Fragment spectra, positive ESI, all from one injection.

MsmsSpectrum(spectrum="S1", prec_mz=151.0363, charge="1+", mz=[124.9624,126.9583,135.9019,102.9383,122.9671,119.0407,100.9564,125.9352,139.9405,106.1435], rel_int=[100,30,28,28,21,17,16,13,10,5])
Likely inorganic or metal-containing ion. A better scan would help confirm this. (p = 0.78). Eluted at 8.3 min.

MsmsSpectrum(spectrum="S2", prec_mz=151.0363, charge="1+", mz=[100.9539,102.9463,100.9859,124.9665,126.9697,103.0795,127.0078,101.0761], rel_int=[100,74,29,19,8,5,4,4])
Likely inorganic or metal-containing ion. (p = 0.80). Eluted at 8.4 min.

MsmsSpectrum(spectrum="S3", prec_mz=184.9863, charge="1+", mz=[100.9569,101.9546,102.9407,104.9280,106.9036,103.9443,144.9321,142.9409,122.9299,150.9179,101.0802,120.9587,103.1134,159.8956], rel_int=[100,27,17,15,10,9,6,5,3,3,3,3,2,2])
Likely inorganic or metal-containing ion. (p = 0.80). Eluted at 8.4 min.

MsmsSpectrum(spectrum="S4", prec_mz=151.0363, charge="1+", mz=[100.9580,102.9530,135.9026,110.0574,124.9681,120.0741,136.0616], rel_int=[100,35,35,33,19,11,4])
Likely inorganic or metal-containing ion. A better scan would help confirm this. (p = 0.78). Eluted at 8.5 min.

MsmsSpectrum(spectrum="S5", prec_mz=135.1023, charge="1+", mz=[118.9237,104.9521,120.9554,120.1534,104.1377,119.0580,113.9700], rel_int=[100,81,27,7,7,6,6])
Ion formula probably C6H15O3+. Some main peaks are unassigned, so the spectrum may be mixed. Eluted at 8.5 min.

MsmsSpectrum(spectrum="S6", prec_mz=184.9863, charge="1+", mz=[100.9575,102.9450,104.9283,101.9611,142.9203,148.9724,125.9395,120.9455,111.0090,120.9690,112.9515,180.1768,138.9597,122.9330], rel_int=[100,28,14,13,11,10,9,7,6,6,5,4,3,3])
Likely inorganic or metal-containing ion. (p = 0.80). Eluted at 8.5 min.

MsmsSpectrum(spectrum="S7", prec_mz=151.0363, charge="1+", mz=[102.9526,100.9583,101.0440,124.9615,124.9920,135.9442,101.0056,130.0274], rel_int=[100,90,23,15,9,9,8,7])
Likely inorganic or metal-containing ion. A better scan would help confirm this. (p = 0.78). Eluted at 8.6 min.

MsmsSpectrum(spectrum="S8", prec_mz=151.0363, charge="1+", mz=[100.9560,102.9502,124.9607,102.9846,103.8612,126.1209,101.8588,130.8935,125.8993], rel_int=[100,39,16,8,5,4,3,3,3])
Likely inorganic or metal-containing ion. (p = 0.80). Eluted at 8.8 min.

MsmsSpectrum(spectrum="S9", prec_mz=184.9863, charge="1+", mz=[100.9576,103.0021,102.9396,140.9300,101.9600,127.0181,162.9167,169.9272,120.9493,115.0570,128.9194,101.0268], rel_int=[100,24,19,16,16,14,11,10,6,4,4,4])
Likely inorganic or metal-containing ion. (p = 0.65). Eluted at 8.8 min.

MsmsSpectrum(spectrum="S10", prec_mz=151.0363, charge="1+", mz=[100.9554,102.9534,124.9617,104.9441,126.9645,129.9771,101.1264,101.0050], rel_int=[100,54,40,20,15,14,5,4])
Likely inorganic or metal-containing ion. (p = 0.80). Eluted at 8.9 min.

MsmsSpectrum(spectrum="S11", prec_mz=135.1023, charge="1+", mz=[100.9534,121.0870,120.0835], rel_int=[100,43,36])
Likely formula C6H14O3 ([M+H]+, ion C6H15O3+). Some main peaks are unassigned, so the spectrum may be mixed. Eluted at 8.9 min.

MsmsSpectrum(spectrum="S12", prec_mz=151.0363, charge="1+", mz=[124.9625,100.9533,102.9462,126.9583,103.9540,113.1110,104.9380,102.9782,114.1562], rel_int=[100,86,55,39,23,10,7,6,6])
Likely inorganic or metal-containing ion. (p = 0.80). Eluted at 8.9 min.

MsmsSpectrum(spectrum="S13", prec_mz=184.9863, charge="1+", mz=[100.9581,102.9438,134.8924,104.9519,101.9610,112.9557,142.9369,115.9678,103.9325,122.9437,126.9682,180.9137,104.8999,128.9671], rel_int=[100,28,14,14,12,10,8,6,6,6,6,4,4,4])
Likely inorganic or metal-containing ion. (p = 0.80). Eluted at 9.0 min.

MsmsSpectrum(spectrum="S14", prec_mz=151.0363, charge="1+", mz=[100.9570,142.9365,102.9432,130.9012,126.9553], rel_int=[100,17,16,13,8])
Likely inorganic or metal-containing ion. A better scan would help confirm this. (p = 0.78). Eluted at 9.0 min.

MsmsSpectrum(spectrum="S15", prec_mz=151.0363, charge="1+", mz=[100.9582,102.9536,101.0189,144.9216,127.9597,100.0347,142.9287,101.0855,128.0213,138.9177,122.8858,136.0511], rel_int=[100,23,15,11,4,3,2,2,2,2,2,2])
Likely inorganic or metal-containing ion. A better scan would help confirm this. (p = 0.78). Eluted at 9.1 min.

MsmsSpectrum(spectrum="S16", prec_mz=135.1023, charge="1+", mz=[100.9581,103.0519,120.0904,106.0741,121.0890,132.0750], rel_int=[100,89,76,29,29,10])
Ion formula probably C6H15O3+. Some main peaks are unassigned, so the spectrum may be mixed. Eluted at 9.1 min.

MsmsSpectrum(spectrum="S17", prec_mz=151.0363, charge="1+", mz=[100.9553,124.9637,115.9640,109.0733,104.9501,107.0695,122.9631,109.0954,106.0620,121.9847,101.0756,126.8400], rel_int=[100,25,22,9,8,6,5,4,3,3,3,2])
Likely inorganic or metal-containing ion. (p = 0.80). Eluted at 9.2 min.

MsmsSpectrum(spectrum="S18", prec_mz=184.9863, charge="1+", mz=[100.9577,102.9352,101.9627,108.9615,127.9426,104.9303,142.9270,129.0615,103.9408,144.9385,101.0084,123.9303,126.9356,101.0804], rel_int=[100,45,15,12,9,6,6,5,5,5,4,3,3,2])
Likely inorganic or metal-containing ion. (p = 0.80). Eluted at 9.3 min.

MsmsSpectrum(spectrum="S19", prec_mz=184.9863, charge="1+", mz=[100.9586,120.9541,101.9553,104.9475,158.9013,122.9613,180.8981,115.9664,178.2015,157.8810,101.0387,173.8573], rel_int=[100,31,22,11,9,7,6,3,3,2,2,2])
Likely inorganic or metal-containing ion. (p = 0.65). Eluted at 9.3 min.

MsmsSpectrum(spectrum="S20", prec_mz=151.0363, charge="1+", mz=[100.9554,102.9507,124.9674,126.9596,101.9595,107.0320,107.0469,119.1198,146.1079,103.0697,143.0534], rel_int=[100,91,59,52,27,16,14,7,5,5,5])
Likely inorganic or metal-containing ion. (p = 0.80). Eluted at 9.3 min.

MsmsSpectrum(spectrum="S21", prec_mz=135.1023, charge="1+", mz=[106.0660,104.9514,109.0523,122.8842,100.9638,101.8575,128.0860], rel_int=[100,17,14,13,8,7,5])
Ion formula probably C6H15O3+. Some main peaks are unassigned, so the spectrum may be mixed. Eluted at 9.4 min.

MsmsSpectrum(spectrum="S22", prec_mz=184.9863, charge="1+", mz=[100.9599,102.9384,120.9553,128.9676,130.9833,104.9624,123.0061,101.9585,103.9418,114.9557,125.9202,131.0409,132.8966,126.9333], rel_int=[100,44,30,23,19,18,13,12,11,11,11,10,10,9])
Likely inorganic or metal-containing ion. (p = 0.65). Eluted at 9.4 min.

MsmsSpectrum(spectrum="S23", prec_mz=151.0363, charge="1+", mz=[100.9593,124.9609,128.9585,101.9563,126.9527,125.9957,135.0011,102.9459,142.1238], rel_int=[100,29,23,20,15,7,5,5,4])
Likely inorganic or metal-containing ion. (p = 0.80). Eluted at 9.4 min.

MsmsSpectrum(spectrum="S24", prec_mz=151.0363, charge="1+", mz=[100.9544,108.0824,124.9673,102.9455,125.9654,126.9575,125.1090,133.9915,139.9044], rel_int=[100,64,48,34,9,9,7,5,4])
Likely inorganic or metal-containing ion. (p = 0.80). Eluted at 9.5 min.

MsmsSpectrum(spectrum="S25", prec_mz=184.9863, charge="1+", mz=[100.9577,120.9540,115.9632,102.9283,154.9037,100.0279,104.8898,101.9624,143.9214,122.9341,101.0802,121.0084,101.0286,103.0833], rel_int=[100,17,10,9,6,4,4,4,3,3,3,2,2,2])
Likely inorganic or metal-containing ion. (p = 0.80). Eluted at 9.6 min.

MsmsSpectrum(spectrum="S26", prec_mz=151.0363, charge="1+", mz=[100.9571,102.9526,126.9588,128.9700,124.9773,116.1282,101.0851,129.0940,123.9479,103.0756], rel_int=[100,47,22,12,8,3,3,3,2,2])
Likely inorganic or metal-containing ion. A better scan would help confirm this. (p = 0.78). Eluted at 9.6 min.

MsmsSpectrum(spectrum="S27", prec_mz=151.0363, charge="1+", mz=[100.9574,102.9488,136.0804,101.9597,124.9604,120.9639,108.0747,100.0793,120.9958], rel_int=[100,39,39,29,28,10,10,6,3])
Likely inorganic or metal-containing ion. A better scan would help confirm this. (p = 0.78). Eluted at 9.7 min.

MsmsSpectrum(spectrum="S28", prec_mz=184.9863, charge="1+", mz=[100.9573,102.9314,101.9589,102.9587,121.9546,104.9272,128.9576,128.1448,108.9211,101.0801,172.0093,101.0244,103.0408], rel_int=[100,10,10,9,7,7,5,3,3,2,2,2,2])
Likely inorganic or metal-containing ion. (p = 0.80). Eluted at 9.8 min.

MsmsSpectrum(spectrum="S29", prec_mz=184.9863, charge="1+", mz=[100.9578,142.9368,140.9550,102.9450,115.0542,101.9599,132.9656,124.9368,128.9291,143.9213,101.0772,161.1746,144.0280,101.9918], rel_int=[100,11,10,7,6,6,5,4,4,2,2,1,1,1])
Likely inorganic or metal-containing ion. (p = 0.80). Eluted at 9.9 min.

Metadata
Acquired on: 6530 QTOF/MS
Run type: blank
Project: sildenafil citrate in vitro metabolism data at human, rat, mouse, monkey, dog microsome
MassIVE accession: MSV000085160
